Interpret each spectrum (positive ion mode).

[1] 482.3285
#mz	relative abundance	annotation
51.965	1
75.026	100	C3H7S+
85.065	2
85.920	2
92.053	22	C3H10NS+
95.085	2
147.117	4	C11H15+
161.132	6	C12H17+
174.095	3
211.147	2
220.082	2
231.017	2
319.241	2
337.249	7
338.255	2
428.296	11	C27H42NOS+ loss of 3 H2O
434.323	2
446.306	7
Call: [M+H]+ of C27H47NO4S; best candidate, uncertain: CSCCNC(=O)CCC(C)C1CCC2C3C(O)C(O)C4CC(O)CCC4(C)C3CCC12C. Retention time: 4.7 min.
Possible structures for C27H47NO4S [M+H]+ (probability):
  0.56 CSCCNC(=O)CCC(C)C1CCC2C3C(O)C(O)C4CC(O)CCC4(C)C3CCC12C
  0.17 CSCCNC(=O)CCC(C)C1CCC2C3C(O)CC4CC(O)CCC4(C)C3CC(O)C12C
  0.27 none of these

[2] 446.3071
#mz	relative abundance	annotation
52.019	1
75.026	100	C3H7S+
81.070	2
85.064	2
92.053	20	C3H10NS+
107.086	3
140.993	2
145.101	2
147.116	4
159.117	10	C12H15+
161.133	9	C12H17+
163.112	2
171.117	2
173.132	3
174.095	3
185.133	3
199.146	3
213.163	3
256.240	2
303.718	2
319.242	4
337.253	12	C24H33O+ loss of C3H11NOS
398.305	3
403.062	2
428.297	11	C27H42NOS+ loss of H2O
446.308	18	C27H44NO2S+ precursor
Call: Ion formula probably C27H44NO2S+. Retention time: 4.7 min.
Possible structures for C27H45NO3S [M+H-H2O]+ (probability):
  0.14 CSCCNC(=O)CCC(C)C1CCC2C3C(=O)CC4CC(O)CCC4(C)C3CCC12C (in silico)
  0.86 none of these

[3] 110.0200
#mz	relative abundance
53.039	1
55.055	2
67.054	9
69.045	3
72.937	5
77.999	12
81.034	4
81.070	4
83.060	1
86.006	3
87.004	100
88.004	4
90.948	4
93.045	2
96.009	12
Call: Likely magnesium adduct ion: MgC2H4N3O+. A better scan would help confirm this. Retention time: 4.8 min.

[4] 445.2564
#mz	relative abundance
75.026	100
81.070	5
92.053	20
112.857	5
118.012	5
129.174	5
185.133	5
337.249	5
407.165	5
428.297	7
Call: Ion formula probably C24H38NaO6+. A better scan would help confirm this. Some main peaks are unassigned, so the spectrum may be mixed. Retention time: 4.8 min.

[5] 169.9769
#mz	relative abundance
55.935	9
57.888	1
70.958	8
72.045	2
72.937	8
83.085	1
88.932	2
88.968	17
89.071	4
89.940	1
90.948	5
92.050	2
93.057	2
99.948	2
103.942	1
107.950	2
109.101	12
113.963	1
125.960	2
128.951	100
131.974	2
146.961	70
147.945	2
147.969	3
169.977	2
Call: Likely inorganic or metal-containing ion. Retention time: 4.9 min.

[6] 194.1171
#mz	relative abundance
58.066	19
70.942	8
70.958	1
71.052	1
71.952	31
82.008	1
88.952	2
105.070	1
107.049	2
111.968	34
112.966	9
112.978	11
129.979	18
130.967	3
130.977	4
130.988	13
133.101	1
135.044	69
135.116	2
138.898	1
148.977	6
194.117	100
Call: Likely formula C11H16NO2 ([M]+, ion C11H16NO2+). Retention time: 4.9 min.

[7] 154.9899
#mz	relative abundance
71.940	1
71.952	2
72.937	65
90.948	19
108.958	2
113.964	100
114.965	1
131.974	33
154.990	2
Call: Likely inorganic or metal-containing ion. Retention time: 4.9 min.

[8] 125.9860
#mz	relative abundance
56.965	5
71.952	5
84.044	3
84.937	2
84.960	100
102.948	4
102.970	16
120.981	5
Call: Likely calcium adduct ion: CaC3H4NO2+. Retention time: 4.9 min.

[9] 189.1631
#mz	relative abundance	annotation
67.897	3
68.002	3
81.070	14	C6H9+ loss of C8H12
83.970	3
84.959	3
91.054	5	C7H7+ loss of C7H14
95.085	23	C7H11+ loss of C7H10
105.070	7	C8H9+ loss of C6H12
107.086	12	C8H11+ loss of C6H10
109.101	4	C8H13+ loss of C6H8
119.086	31	C9H11+ loss of C5H10
121.101	4
133.101	33	C10H13+ loss of C4H8
147.080	3
147.117	27	C11H15+ loss of C3H6
149.023	100
161.132	16	C12H17+ loss of C2H4
189.163	86	C14H21+ precursor
Call: Composition C14H21+; not identified further. Retention time: 5.0 min.
Possible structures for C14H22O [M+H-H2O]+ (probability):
  0.09 C=C(C)C1CCC2(C)CCC(O)C=C2C1
  0.03 CC1(O)CCC2C=CCC3C(C21)C3(C)C (in silico)
  0.03 CC1=CC2(C=CC(C)O2)C(C(C)C)CC1
  0.85 none of these

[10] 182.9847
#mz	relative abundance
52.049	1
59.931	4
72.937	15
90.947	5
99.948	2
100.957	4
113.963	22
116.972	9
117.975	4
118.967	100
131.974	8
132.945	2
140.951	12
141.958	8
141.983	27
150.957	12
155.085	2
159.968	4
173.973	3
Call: Likely inorganic or metal-containing ion. Retention time: 5.0 min.

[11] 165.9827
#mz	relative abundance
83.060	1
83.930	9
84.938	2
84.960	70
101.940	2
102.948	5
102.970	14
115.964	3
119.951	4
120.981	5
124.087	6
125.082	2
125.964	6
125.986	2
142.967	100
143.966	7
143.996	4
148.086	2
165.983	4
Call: Likely inorganic or metal-containing ion. Retention time: 5.0 min.

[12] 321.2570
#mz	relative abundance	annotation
67.004	2
81.070	4	C6H9+
91.913	2
95.086	10	C7H11+
105.070	3	C8H9+
108.883	3
131.086	3	C10H11+ loss of C14H22
135.117	3	C10H15+ loss of C14H18
145.100	3	C11H13+ loss of C13H20
147.117	5	C11H15+ loss of C13H18
159.117	6	C12H15+ loss of C12H18
173.133	6	C13H17+ loss of C11H16
185.132	3	C14H17+ loss of C10H16
196.169	2
197.132	4	C15H17+ loss of C9H16
211.148	10	C16H19+ loss of C8H14
227.180	3	C17H23+ loss of C7H10
243.836	3
265.194	11	C20H25+ loss of C4H8
321.257	100	C24H33+ precursor
Call: Ion formula probably C24H33+. Retention time: 5.1 min.
Possible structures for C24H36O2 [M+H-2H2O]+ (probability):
  0.30 CC12CCC(O)CC1=CC(O)C1C2CCC2(C)C(C3=CCCC3)CCC12
  0.07 CC#CC(C)(O)C1CCC2C3CC=C4CC(O)CCC4(C)C3CCC21C
  0.07 CC12CCC(C3=CCCC3)CC1=CC(O)C1C2CCC2(C)C(O)CCC12
  0.04 C=CCC1(O)CC2C3CC=C4CC(O)CCC4(C)C3CCC2(C)C1=CC
  0.52 none of these

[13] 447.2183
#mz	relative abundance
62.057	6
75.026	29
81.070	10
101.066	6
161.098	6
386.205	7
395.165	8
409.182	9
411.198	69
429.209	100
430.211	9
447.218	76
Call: Neutral losses: 2 H2O to 411.198. Low-mass fragments fit 81.070 C6H9+. Tentative formulas, best first: C25H35O5S+ (score 0.15, explains 65%). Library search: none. Retention time: 5.1 min.

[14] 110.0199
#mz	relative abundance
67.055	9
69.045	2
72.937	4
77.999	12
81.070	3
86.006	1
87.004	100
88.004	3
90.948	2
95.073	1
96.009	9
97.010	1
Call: Likely magnesium adduct ion: MgC2H4N3O+. A better scan would help confirm this. Retention time: 5.1 min.

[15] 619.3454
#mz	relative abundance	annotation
148.073	23	C7H11NNaO+
184.073	4
202.083	90	C10H13NNaO2+
203.087	6
315.167	100
316.170	9
327.167	20	C17H24N2NaO3+
328.170	2
619.348	3	C33H48N4NaO6+ precursor
Call: Likely Stercobilinogen, CCC1C(=O)NC(Cc2[nH]c(Cc3[nH]c(CC4NC(=O)C(C)C4CC)c(C)c3CCC(=O)O)c(CCC(=O)O)c2C)C1C (C33H48N4O6, [M+Na]+). Retention time: 5.2 min.
Possible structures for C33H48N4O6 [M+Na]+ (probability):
  0.77 Stercobilinogen, CCC1C(=O)NC(Cc2[nH]c(Cc3[nH]c(CC4NC(=O)C(C)C4CC)c(C)c3CCC(=O)O)c(CCC(=O)O)c2C)C1C
  0.23 none of these

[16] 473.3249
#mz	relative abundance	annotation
63.925	4
73.052	5
76.100	5
80.948	13
145.100	8	C11H13+
149.096	13	C10H13O+
161.133	7	C12H17+
175.148	8	C13H19+
185.132	10	C14H17+
187.148	7	C14H19+
443.500	6
450.259	8
457.669	6
473.323	100	C29H45O5+ precursor
Call: Ion formula probably C29H45O5+. Retention time: 5.2 min.
Possible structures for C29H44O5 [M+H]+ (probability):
  0.07 CC1(C)CCC2(C(=O)O)C(O)CC3C(=CCC4C3(C)CCC3C(C)(C=O)C(O)CCC34C)C2C1
  0.04 CC1CCC2(C(=O)O)C(O)CC3(C)C(=CCC4C5(C)CCC(O)C(C)(C=O)C5CCC43C)C2C1
  0.89 none of these

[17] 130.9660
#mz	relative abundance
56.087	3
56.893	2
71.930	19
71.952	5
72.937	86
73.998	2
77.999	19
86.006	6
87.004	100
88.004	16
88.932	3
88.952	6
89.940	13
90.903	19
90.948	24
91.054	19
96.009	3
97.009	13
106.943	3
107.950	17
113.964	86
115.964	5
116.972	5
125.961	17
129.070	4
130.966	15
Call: Likely inorganic or metal-containing ion. Retention time: 5.2 min.

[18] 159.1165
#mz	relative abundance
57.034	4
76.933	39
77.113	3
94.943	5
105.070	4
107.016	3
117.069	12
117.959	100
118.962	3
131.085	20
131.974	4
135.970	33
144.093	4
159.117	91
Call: Composition C12H15+; not identified further. A better scan would help confirm this. Some main peaks are unassigned, so the spectrum may be mixed. Retention time: 5.3 min.

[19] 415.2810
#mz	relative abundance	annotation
92.952	2
119.085	28	C9H11+
161.146	2
208.948	3
218.117	2
375.248	4
397.269	4	C24H38NaO3+ loss of H2O
415.280	100	C24H40NaO4+ precursor
Call: Ion formula probably C24H40NaO4+. Retention time: 5.3 min.

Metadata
Source: Rattus
Mass spectrometer: Q Exactive
Preparation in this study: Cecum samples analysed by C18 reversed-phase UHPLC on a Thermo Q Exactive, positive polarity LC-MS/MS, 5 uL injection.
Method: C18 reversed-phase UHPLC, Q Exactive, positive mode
Material: cecum
Study: SEED - Rat Cecum
Accession: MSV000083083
